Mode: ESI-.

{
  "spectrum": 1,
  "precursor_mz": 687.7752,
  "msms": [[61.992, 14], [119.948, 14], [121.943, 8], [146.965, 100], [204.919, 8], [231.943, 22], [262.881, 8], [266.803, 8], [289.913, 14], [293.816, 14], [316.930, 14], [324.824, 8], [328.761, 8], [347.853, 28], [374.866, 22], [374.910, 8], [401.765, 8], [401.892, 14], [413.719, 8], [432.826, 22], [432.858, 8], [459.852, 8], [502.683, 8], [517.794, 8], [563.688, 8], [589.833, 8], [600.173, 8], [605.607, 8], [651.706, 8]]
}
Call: Likely inorganic or metal-containing ion. Confidence 0.65. Eluted at 5 s.

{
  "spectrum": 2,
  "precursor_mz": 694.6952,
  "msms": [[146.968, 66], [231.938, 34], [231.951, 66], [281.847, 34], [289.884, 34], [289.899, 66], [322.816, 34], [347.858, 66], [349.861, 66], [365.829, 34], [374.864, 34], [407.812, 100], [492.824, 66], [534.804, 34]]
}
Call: Likely inorganic or metal-containing ion. Confidence 0.65. Eluted at 6 s.

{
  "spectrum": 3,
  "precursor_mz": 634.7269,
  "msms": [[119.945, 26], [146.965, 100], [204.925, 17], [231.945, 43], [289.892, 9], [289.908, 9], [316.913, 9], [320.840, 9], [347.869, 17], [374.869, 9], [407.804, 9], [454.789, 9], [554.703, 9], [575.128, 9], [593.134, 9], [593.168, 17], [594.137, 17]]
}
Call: Likely inorganic or metal-containing ion. Confidence 0.65. Eluted at 14 s.

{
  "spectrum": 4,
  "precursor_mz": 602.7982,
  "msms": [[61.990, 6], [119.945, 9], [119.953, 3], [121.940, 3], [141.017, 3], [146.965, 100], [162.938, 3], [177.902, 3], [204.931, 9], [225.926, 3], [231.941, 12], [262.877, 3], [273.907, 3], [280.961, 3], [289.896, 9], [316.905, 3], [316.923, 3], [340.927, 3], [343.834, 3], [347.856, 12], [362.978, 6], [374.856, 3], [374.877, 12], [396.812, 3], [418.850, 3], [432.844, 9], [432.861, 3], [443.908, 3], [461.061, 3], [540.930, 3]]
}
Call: Likely inorganic or metal-containing ion. Confidence 0.65. Eluted at 17 s.

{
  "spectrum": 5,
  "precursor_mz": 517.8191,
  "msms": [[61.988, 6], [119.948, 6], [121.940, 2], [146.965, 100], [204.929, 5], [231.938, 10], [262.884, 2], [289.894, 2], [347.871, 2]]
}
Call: Likely inorganic or metal-containing ion. Confidence 0.80. Eluted at 18 s.

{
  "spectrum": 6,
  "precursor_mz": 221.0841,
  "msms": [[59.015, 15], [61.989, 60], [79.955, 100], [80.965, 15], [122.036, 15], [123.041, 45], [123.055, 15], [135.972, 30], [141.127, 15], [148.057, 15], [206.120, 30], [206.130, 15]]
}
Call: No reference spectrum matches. Formula: undetermined. Losses from the precursor: SO3 to 141.127. By mass alone: 59.015 C2H3O2-. Eluted at 21 s.

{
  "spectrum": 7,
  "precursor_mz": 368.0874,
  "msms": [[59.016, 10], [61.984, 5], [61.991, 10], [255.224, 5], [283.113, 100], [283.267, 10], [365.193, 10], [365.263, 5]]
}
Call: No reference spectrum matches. Candidate ion formulas, none certain: C21H19ClNOS- (score 0.28, explains 41%). Eluted at 21 s.

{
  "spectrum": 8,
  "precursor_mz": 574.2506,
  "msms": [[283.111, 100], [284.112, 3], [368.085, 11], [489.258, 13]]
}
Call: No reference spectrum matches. Candidate ion formulas, none certain: C26H40NO13- (score 0.57, explains 94%). The first would be C26H41NO13 as [M-H]-. Assuming C26H40NO13-: peaks explained: 368.085 C12H18NO12-, 283.111 C21H15O-. Eluted at 21 s.

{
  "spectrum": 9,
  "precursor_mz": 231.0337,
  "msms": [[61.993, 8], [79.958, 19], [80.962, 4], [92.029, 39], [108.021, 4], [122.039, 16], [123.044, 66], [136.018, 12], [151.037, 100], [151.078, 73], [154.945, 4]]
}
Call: Ion C9H11O5S-, likely [M-H]- of C9H12O5S; structure open. Much of the strong signal is not assigned to this ion. The spectrum may be mixed. Eluted at 22 s.

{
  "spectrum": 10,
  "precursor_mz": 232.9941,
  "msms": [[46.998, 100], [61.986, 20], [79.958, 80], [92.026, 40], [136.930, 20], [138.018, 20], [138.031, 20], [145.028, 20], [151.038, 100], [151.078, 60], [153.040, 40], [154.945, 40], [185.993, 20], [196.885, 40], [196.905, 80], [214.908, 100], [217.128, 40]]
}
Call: Tentative composition C8H7O6S-. What was isolated is the M+2 isotope of that ion. The spectrum may be mixed. Eluted at 22 s.

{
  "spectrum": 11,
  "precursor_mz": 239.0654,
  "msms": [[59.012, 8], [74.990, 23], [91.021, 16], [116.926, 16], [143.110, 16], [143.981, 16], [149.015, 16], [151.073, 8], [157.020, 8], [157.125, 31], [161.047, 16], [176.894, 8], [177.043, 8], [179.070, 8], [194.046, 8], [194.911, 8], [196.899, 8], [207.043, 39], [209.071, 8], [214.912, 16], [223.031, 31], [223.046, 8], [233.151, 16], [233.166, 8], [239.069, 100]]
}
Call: Composition C10H11N2O5-; not identified further. This scan alone may not settle the call. Eluted at 22 s.

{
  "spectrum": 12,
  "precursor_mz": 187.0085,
  "msms": [[42.999, 4], [79.958, 14], [93.036, 3], [107.049, 100, "C7H7O- from *Oc1ccc(C)cc1"], [115.020, 21]]
}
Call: [M-H]- of C7H8O4S, probably p-Cresol sulfate, Cc1ccc(OS(=O)(=O)O)cc1. Confidence 0.72. Eluted at 22 s.
Chance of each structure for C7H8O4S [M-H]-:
  p-Cresol sulfate, Cc1ccc(OS(=O)(=O)O)cc1 0.72
  o-cresol sulfate, Cc1ccccc1OS(=O)(=O)O 0.05
  not listed 0.23

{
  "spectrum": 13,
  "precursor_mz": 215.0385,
  "msms": [[43.000, 5], [61.982, 3], [79.959, 21], [96.957, 3], [106.044, 13], [107.051, 23, "C7H7O- (C2H4O3S lost)"], [108.020, 8], [109.027, 35], [115.015, 8], [117.031, 3], [135.039, 5], [135.080, 100, "C9H11O- (SO3 lost)"], [143.046, 22], [197.841, 3]]
}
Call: Tentative composition C9H11O4S-. Confidence 0.79. Eluted at 22 s.
Chance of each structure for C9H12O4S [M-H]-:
  4-isopropylphenyl sulfate, CC(C)c1ccc(OS(=O)(=O)O)cc1 0.11
  not listed 0.89

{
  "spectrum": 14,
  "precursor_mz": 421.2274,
  "msms": [[80.965, 100, "HO3S-"], [271.070, 2], [289.088, 3], [337.202, 4], [421.229, 13, "C20H37O7S- precursor"]]
}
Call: Tentatively Docusate, CCCCC(CC)COC(=O)CC(C(=O)OCC(CC)CCCC)S(=O)(=O)O (C20H38O7S, [M-H]-). Likely class: Fatty Acyls. Confidence 0.52. Eluted at 23 s.
Chance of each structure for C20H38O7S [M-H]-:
  Docusate, CCCCC(CC)COC(=O)CC(C(=O)OCC(CC)CCCC)S(=O)(=O)O 0.52
  CC(COC(=O)CC(C(=O)OCC(C)CC(C)(C)C)S(=O)(=O)O)CC(C)(C)C 0.09
  1,4-dioctoxy-1,4-dioxobutane-2-sulfonic acid, CCCCCCCCOC(=O)CC(C(=O)OCCCCCCCC)S(=O)(=O)O 0.08
  1,4-di(octan-4-yloxy)-1,4-dioxobutane-2-sulfonic acid, CCCCC(CCC)OC(=O)CC(C(=O)OC(CCC)CCCC)S(=O)(=O)O 0.05
  1,4-di(octan-2-yloxy)-1,4-dioxobutane-2-sulfonic acid, CCCCCCC(C)OC(=O)CC(C(=O)OC(C)CCCCCC)S(=O)(=O)O 0.04
  not listed 0.22

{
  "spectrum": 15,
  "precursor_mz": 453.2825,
  "msms": [[79.958, 2], [96.957, 2], [100.932, 2], [156.992, 2], [180.885, 2], [187.006, 2], [340.196, 2], [353.051, 2], [353.199, 2], [423.282, 3], [425.212, 2], [425.253, 100, "C21H38NaO7- (C2H4 lost)"], [426.268, 9], [453.283, 30, "C23H42NaO7- precursor"]]
}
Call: Tentative composition C23H42NaO7-. Another ion of the same compound would help confirm this. Confidence 0.83. Eluted at 24 s.

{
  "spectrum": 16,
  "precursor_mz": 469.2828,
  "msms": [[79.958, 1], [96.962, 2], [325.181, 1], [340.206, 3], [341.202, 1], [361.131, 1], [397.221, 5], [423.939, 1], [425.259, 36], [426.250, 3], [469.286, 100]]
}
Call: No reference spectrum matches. Candidate ion formulas, none certain: C26H37N4O4- (score 0.09, explains 76%). Eluted at 25 s.

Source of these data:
Organism or sample type: Homo sapiens
Instrument: ABI Sciex 6600 TripleTOF
Sample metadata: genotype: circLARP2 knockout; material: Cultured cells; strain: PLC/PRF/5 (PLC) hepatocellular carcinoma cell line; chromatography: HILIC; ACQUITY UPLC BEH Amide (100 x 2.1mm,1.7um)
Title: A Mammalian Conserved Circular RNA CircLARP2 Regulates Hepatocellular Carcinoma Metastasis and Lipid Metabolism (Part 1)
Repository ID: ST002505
